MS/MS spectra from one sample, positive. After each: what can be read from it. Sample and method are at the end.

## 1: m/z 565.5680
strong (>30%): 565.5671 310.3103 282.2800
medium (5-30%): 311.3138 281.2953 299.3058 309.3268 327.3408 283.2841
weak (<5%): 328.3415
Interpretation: [M+H]+ of C36H72N2O2; probably N-[2-(hexadecanoylamino)ethyl]octadecanamide, CCCCCCCCCCCCCCCCCC(=O)NCCNC(=O)CCCCCCCCCCCCCCC or a near isomer. Confidence 0.72. It comes off at 774 s.
Annotated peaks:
  565.5671 precursor
  310.3103 C20H40NO+
  309.3268 C20H41N2+
  299.3058 C18H39N2O+
  282.2800 C18H36NO+
  281.2953 C18H37N2+
Candidates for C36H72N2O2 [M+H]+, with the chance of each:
  0.72 N-[2-(hexadecanoylamino)ethyl]octadecanamide, CCCCCCCCCCCCCCCCCC(=O)NCCNC(=O)CCCCCCCCCCCCCCC
  0.28 other

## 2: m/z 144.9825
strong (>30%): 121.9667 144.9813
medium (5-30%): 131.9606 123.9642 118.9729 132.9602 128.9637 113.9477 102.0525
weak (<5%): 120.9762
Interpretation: Likely inorganic or metal-containing ion. Confidence 0.80. It comes off at 775 s.

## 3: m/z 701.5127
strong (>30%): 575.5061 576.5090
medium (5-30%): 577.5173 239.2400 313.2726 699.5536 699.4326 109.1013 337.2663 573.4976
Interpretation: Composition C39H74O8P+; not identified further. It comes off at 775 s.

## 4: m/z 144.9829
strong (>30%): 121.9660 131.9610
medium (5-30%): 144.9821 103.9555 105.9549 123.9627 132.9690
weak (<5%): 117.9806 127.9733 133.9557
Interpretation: Likely inorganic or metal-containing ion. Confidence 0.80. It comes off at 775 s.

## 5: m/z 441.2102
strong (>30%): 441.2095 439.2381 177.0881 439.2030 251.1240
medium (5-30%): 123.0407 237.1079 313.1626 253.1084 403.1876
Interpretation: No confident formula. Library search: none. It comes off at 776 s.

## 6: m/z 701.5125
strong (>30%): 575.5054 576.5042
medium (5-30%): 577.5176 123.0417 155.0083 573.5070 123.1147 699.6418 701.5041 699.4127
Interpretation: [M+H]+ of C39H73O8P; probably 1-palmitoyl-2-linoleoyl-glycero-3-phosphoethanol, CCCCCC=CCC=CCCCCCCCC(=O)OC(COC(=O)CCCCCCCCCCCCCCC)COP(=O)(O)OCC or a near isomer. Class: Glycerophospholipids. Confidence 0.75. It comes off at 777 s.
Annotated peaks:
  701.5041 precursor
  577.5176 C37H69O4+
  575.5054 C37H67O4+
Candidates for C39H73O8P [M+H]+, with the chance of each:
  0.21 1-palmitoyl-2-linoleoyl-glycero-3-phosphoethanol, CCCCCC=CCC=CCCCCCCCC(=O)OC(COC(=O)CCCCCCCCCCCCCCC)COP(=O)(O)OCC
  0.13 CCCCCC=CCC=CCCCCCCCC(=O)OCC(COP(=O)(O)OCC)OC(=O)CCCCCCCCCCCCCCC
  0.04 CCCCCCCC=CCCCCCCCC(=O)OCC(COP(=O)(O)OCC)OC(=O)CCCCCCCC=CCCCCCCC
  0.03 CCCCCC=CCCCCCCCC(=O)OCC(COP(=O)(O)OCC)OC(=O)CCCCCCCC=CCCCCCCCCC
  0.03 CCCCCCC=CCC=CCCCCCCCCCC(=O)OC(COC(=O)CCCCCCCCCCCC)COP(=O)(O)OCC
  0.56 other

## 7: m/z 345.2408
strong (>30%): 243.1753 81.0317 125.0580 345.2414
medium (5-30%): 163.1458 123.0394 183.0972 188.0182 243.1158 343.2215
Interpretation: Best ion formula, uncertain: C20H34NaO3+. A better scan would help confirm this. Confidence 0.82. It comes off at 777 s.
Annotated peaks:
  345.2414 precursor
  243.1753 C17H23O+
  125.0580 C5H10NaO2+
  81.0317 C3H6NaO+

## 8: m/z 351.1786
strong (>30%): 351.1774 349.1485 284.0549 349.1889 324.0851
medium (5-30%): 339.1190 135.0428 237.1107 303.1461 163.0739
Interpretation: No confident formula. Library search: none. It comes off at 778 s.

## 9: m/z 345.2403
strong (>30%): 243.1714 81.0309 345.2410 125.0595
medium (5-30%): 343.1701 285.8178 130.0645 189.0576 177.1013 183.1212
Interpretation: Best ion formula, uncertain: C20H34NaO3+. It comes off at 779 s.

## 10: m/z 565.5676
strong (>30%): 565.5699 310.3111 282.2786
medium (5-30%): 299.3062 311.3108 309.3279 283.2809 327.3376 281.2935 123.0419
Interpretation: Ranked ion formulas (unconfirmed): C36H73N2O2+ (score 0.33, explains 38%). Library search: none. It comes off at 779 s.

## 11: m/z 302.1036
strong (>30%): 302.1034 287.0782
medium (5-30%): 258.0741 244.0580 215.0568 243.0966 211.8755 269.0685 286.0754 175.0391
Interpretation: Best ion formula, uncertain: C16H16NO5+. A better scan would help confirm this. It comes off at 779 s.

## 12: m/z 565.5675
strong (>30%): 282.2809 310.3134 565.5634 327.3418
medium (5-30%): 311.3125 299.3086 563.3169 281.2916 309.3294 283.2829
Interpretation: Best ion formula, uncertain: C36H73N2O2+. It comes off at 780 s.

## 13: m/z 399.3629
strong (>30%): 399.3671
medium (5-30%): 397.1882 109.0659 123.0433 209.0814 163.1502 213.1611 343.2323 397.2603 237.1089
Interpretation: No confident formula. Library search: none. It comes off at 781 s.

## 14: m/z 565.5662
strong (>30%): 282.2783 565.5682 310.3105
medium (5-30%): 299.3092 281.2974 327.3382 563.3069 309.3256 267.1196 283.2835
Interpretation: Best ion formula, uncertain: C36H73N2O2+. Confidence 0.83. It comes off at 782 s.
Annotated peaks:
  565.5682 precursor
  327.3382 C20H43N2O+
  310.3105 C20H40NO+
  309.3256 C20H41N2+
  282.2783 C18H36NO+
Candidates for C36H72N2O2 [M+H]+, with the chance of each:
  0.21 N-[2-(hexadecanoylamino)ethyl]octadecanamide, CCCCCCCCCCCCCCCCCC(=O)NCCNC(=O)CCCCCCCCCCCCCCC
  0.08 N-[4-(hexadecanoylamino)butyl]hexadecanamide, CCCCCCCCCCCCCCCC(=O)NCCCCNC(=O)CCCCCCCCCCCCCCC
  0.03 2-[2-(octadecanoylamino)ethyl]hexadecanamide, CCCCCCCCCCCCCCCCCC(=O)NCCC(CCCCCCCCCCCCCC)C(N)=O
  0.68 other

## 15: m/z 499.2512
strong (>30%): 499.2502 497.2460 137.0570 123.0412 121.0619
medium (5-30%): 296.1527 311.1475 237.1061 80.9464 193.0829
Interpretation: No confident formula. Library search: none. It comes off at 782 s.

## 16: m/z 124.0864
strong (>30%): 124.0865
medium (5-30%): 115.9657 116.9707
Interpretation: Best ion formula, uncertain: C6H10N3+. It comes off at 783 s.

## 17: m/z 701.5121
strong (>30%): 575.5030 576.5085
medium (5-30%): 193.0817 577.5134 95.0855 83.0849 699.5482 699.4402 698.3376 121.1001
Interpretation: C39H74O8P+; most likely C39H73O8P as [M+H]+. No structure assigned. Class: Glycerophospholipids. Confidence 0.80. It comes off at 783 s.
Annotated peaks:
  575.5030 C37H67O4+
  95.0855 C7H11+
  83.0849 C6H11+
Candidates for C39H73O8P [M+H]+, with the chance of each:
  0.10 1-palmitoyl-2-linoleoyl-glycero-3-phosphoethanol, CCCCCC=CCC=CCCCCCCCC(=O)OC(COC(=O)CCCCCCCCCCCCCCC)COP(=O)(O)OCC
  0.07 CCCCCC=CCCCCCCCC(=O)OCC(COP(=O)(O)OCC)OC(=O)CCCCCCCC=CCCCCCCCCC
  0.07 CCCCC=CCCCCCCCC(=O)OCC(COP(=O)(O)OCC)OC(=O)CCCCCCCCCC=CCCCCCCCC
  0.05 CCCCCCCC=CCCCCCCCC(=O)OCC(COP(=O)(O)OCC)OC(=O)CCCCCCCC=CCCCCCCC
  0.04 CCCC=CCCCCCCCC(=O)OCC(COP(=O)(O)OCC)OC(=O)CCCCCCCCCC=CCCCCCCCCC
  0.67 other

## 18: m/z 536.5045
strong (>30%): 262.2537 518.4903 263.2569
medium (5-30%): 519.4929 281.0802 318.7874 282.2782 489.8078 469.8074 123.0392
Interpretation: C34H66NO3+; most likely C34H65NO3 as [M+H]+. No structure assigned. It comes off at 783 s.

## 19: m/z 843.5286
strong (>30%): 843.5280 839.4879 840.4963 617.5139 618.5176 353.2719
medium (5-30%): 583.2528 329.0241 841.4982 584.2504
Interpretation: No confident formula. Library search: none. It comes off at 783 s.

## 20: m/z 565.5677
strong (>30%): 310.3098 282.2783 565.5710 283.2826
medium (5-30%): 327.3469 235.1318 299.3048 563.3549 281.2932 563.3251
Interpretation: No confident formula. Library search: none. It comes off at 783 s.

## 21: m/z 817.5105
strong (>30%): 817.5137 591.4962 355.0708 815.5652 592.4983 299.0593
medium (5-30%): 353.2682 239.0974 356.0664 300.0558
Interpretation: Best ion formula, uncertain: C46H73O12+. This ion alone may not settle the call. It comes off at 785 s.

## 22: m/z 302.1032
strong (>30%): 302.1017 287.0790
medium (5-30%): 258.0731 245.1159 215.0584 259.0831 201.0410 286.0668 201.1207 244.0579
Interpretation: Best ion formula, uncertain: C16H16NO5+. A better scan would help confirm this. It comes off at 785 s.

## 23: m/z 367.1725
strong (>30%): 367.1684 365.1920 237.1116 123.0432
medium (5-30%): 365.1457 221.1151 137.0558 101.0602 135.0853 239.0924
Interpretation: Precursor loses C6H10O4 to 221.1151. Small ions: 101.0602 C5H9O2+. No confident formula. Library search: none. It comes off at 786 s.

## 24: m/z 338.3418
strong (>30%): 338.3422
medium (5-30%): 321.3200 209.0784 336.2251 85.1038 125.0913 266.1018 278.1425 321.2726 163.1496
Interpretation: Best ion formula, uncertain: C22H44NO+. A better scan would help confirm this. It comes off at 789 s.

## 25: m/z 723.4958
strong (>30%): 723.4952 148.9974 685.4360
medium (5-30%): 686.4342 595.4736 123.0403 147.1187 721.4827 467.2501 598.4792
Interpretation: Best ion formula, uncertain: C39H73NaO8P+. A better scan would help confirm this. It comes off at 789 s.

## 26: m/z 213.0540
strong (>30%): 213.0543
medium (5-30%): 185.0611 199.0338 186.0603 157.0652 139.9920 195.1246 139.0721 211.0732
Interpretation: Best ion formula, uncertain: C13H9O3+. A better scan would help confirm this. It comes off at 790 s.

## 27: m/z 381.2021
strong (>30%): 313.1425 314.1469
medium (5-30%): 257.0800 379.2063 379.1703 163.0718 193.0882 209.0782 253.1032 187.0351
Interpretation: Best ion formula, uncertain: C22H30NaO4+. A better scan would help confirm this. It comes off at 790 s.

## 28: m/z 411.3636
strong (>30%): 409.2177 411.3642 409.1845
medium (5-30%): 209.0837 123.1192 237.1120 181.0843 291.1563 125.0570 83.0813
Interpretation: Best ion formula, uncertain: C29H47O+. A better scan would help confirm this. Some main peaks are unassigned, so the spectrum may be mixed. It comes off at 790 s.

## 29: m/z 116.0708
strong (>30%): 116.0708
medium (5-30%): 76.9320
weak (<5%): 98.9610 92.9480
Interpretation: Composition C5H10NO2+; not identified further. It comes off at 790 s.

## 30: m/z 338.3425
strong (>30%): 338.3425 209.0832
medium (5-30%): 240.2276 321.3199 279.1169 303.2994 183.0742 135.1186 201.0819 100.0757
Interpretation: Best ion formula, uncertain: C22H44NO+. A better scan would help confirm this. Some main peaks are unassigned, so the spectrum may be mixed. It comes off at 791 s.

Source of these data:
Organism or sample type: Citrus sinensis
MS platform: maXis 4G
Preparation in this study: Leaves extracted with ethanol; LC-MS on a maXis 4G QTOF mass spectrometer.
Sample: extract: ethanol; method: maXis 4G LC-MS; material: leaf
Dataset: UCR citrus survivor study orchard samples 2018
